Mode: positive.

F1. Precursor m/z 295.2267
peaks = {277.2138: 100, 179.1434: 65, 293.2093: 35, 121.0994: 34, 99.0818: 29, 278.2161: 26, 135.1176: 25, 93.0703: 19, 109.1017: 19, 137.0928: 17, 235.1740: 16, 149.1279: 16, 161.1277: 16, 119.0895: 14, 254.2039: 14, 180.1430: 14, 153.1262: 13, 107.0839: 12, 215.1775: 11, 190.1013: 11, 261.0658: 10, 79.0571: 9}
Ion formula C18H31O3+; adduct and structure open. Elutes at 5.9 min.

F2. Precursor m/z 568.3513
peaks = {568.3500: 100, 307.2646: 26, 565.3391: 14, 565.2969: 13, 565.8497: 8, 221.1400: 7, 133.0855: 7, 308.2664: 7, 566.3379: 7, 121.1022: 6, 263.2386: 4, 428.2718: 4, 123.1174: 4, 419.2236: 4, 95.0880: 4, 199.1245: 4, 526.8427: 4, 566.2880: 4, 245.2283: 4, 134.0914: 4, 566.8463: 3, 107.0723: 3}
Low-mass fragments fit 123.1174 C9H15+. Formula: undetermined. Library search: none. Elutes at 5.9 min.

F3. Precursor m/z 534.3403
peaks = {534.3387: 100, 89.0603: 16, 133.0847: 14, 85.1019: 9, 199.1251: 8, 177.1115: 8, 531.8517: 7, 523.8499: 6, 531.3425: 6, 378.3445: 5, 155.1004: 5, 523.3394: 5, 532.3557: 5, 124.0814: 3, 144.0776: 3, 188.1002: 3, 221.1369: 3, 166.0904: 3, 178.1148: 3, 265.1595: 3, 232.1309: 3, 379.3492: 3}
Low-mass fragments fit 89.0603 C4H9O2+, 85.1019 C6H13+. Often a marker: 89.0603 (polyethylene glycol unit); isomers are possible. Formula: undetermined. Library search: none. Elutes at 6.0 min.

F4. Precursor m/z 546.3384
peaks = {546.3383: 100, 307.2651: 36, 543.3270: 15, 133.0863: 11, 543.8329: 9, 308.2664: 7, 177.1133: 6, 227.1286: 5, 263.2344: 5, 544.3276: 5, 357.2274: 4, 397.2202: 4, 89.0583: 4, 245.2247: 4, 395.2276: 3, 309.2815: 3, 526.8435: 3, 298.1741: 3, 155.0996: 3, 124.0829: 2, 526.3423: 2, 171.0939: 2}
Formula: undetermined. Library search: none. Elutes at 5.9 min.

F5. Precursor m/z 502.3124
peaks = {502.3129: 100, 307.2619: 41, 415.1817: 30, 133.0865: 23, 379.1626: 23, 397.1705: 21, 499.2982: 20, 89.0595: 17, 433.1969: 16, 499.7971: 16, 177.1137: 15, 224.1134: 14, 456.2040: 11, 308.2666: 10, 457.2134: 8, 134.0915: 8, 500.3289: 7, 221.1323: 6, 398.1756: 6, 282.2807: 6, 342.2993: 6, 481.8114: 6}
Tentative composition C27H45NNaO6+. This scan alone may not settle the call. Elutes at 5.9 min.

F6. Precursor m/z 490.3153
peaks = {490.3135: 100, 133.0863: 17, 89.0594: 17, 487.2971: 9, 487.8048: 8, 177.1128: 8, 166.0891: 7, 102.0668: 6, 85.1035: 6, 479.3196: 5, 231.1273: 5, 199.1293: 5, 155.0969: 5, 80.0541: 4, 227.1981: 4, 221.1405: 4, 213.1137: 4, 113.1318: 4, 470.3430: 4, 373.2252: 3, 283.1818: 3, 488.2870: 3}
Low-mass fragments fit 113.1318 C8H17+, 89.0594 C4H9O2+. Often a marker: 89.0594 (polyethylene glycol unit); isomers are possible. Formula: undetermined. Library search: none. Elutes at 6.0 min.

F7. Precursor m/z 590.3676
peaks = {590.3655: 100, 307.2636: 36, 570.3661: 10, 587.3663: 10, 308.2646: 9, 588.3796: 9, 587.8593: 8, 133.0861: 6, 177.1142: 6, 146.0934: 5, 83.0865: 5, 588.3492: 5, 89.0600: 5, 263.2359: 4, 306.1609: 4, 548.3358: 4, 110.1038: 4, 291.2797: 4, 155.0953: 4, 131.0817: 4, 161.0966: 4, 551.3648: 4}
Low-mass fragments fit 131.0817 C5H11N2O2+, 89.0600 C4H9O2+. Formula: undetermined. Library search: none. Elutes at 5.9 min.

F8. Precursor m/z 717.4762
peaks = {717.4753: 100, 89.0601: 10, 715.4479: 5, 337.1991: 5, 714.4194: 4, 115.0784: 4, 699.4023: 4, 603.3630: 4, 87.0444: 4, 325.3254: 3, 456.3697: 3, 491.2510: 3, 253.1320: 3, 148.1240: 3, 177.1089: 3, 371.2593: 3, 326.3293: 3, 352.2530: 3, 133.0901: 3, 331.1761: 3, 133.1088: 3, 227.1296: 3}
Low-mass fragments fit 89.0601 C4H9O2+, 87.0444 C4H7O2+. Often a marker: 89.0601 (polyethylene glycol unit); isomers are possible. Formula: undetermined. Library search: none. Elutes at 5.9 min.

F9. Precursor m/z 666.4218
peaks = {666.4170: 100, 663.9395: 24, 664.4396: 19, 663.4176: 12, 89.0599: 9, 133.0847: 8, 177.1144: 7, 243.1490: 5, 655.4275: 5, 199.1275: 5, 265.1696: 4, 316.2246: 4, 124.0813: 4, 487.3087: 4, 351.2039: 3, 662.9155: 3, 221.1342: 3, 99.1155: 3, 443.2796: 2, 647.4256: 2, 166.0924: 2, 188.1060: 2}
Low-mass fragments fit 89.0599 C4H9O2+. Often a marker: 89.0599 (polyethylene glycol unit); isomers are possible. Formula: undetermined. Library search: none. Elutes at 6.0 min.

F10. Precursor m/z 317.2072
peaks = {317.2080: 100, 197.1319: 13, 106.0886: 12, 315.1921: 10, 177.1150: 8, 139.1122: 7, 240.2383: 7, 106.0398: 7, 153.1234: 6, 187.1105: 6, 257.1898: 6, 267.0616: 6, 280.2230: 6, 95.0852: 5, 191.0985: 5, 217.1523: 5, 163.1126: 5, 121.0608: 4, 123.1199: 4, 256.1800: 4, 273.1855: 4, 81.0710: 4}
Tentative composition C18H30NaO3+. This scan alone may not settle the call. Elutes at 5.9 min.

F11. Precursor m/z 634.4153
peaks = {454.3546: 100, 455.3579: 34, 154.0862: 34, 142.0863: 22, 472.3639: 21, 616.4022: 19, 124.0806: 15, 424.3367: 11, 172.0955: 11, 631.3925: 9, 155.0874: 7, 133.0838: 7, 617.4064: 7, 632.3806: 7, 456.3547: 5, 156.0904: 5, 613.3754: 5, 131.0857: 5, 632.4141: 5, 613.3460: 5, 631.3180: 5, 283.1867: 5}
Tentative composition C31H57N5NaO7+. Another ion of the same compound would help confirm this. (p = 0.54). Elutes at 5.8 min.
Peak assignments: m/z 616.4022 C31H55N5NaO6+ | m/z 454.3546 C26H48NO5+ | m/z 424.3367 C20H46N3O6+ | m/z 283.1867 C11H27N2O6+ | m/z 154.0862 C8H12NO2+ | m/z 142.0863 C7H12NO2+ | m/z 131.0857 C10H11+

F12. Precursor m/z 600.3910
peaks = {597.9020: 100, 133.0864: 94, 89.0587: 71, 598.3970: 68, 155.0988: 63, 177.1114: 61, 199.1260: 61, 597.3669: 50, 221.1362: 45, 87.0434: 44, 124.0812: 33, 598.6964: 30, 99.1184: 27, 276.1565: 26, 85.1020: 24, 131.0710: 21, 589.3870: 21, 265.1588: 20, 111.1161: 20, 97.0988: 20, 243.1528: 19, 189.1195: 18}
Low-mass fragments fit 131.0710 C6H11O3+, 87.0434 C4H7O2+, 85.1020 C6H13+. Formula: undetermined. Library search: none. Elutes at 6.0 min.

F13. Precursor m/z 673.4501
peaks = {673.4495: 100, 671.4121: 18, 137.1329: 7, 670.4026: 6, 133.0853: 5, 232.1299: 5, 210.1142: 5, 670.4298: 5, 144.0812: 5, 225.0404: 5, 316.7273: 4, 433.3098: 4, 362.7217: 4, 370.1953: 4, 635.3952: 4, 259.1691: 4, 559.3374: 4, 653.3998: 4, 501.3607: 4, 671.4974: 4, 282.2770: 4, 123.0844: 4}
Low-mass fragments fit 144.0812 C10H10N+, 137.1329 C10H17+. Formula: undetermined. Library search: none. Elutes at 6.0 min.

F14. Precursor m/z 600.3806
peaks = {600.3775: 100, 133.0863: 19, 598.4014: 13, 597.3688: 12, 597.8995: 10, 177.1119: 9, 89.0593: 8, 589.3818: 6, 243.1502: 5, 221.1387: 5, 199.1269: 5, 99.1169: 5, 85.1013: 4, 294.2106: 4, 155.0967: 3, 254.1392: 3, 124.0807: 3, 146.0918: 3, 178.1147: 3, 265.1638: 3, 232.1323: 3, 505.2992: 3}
Low-mass fragments fit 146.0918 C5H12N3O2+, 99.1169 C7H15+, 89.0593 C4H9O2+, 85.1013 C6H13+. Often a marker: 89.0593 (polyethylene glycol unit); isomers are possible. Formula: undetermined. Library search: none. Elutes at 6.0 min.

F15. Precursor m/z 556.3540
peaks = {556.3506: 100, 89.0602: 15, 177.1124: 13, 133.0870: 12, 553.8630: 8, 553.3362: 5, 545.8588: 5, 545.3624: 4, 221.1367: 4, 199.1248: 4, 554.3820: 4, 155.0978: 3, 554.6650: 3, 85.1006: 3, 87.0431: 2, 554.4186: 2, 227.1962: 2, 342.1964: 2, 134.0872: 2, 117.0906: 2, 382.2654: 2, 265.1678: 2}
Low-mass fragments fit 89.0602 C4H9O2+, 85.1006 C6H13+. Often a marker: 89.0602 (polyethylene glycol unit); isomers are possible. Formula: undetermined. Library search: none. Elutes at 6.0 min.

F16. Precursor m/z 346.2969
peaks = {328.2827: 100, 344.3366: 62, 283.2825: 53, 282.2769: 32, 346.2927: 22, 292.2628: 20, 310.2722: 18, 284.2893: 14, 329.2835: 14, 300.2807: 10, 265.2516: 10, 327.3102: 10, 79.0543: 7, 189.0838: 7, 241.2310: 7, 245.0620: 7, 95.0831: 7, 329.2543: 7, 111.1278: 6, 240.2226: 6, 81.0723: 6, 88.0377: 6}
Ion formula C19H40NO4+; adduct and structure open. This scan alone may not settle the call. Elutes at 5.8 min.

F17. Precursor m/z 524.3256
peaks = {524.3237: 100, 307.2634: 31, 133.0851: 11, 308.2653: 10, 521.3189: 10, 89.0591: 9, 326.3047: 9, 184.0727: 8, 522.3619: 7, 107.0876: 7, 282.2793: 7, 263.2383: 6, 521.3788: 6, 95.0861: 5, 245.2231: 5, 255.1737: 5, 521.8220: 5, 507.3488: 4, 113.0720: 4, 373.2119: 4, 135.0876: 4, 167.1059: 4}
Low-mass fragments fit 95.0861 C7H11+, 89.0591 C4H9O2+. Often a marker: 89.0591 (polyethylene glycol unit); isomers are possible. Formula: undetermined. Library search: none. Elutes at 5.9 min.

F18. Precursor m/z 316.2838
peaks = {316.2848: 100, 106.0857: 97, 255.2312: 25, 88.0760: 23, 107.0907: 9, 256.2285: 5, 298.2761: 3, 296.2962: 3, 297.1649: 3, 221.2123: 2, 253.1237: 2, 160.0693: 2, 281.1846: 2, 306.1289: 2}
C18H38NO3+; most likely C18H37NO3 as [M+H]+. No structure assigned. This scan alone may not settle the call. (p = 0.86). Elutes at 5.8 min.
Peak assignments: m/z 316.2848 precursor | m/z 256.2285 C15H30NO2+ | m/z 255.2312 C16H31O2+ | m/z 106.0857 C4H12NO2+ | m/z 88.0760 C4H10NO+
Chance of each structure for C18H37NO3 [M+H]+: 38% N,N-bis(2-hydroxyethyl)tetradecanamide, CCCCCCCCCCCCCC(=O)N(CCO)CCO | 62% something else

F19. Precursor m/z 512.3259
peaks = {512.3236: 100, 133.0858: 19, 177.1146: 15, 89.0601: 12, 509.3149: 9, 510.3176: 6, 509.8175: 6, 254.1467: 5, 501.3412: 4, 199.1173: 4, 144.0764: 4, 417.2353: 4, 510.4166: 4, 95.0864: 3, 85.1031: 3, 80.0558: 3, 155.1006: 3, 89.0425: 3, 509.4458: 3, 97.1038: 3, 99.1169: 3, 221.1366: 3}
Low-mass fragments fit 144.0764 C5H10N3O2+, 99.1169 C7H15+, 89.0601 C4H9O2+. Often a marker: 89.0601 (polyethylene glycol unit); isomers are possible. Formula: undetermined. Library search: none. Elutes at 6.0 min.

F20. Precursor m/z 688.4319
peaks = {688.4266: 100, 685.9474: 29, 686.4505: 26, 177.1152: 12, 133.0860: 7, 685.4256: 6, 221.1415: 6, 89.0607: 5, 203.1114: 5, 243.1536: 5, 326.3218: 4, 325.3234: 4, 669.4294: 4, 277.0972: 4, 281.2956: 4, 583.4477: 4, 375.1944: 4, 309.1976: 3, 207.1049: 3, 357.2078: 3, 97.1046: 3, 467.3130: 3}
Formula: undetermined. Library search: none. Elutes at 6.0 min.

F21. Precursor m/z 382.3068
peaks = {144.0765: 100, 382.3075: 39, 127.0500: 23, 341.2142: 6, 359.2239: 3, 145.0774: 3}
Tentative composition C21H40N3O3+. This scan alone may not settle the call. (p = 0.79). Elutes at 6.0 min.
Peak assignments: m/z 382.3075 precursor | m/z 144.0765 C5H10N3O2+ | m/z 127.0500 C5H7N2O2+

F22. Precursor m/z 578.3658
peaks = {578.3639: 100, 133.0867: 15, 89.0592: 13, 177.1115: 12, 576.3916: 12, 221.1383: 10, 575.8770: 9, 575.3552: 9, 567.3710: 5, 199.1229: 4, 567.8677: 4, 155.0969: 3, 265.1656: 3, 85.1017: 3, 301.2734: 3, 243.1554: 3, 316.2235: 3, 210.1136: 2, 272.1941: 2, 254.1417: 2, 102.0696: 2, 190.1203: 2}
Low-mass fragments fit 89.0592 C4H9O2+, 85.1017 C6H13+. Often a marker: 89.0592 (polyethylene glycol unit); isomers are possible. Formula: undetermined. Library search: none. Elutes at 6.0 min.
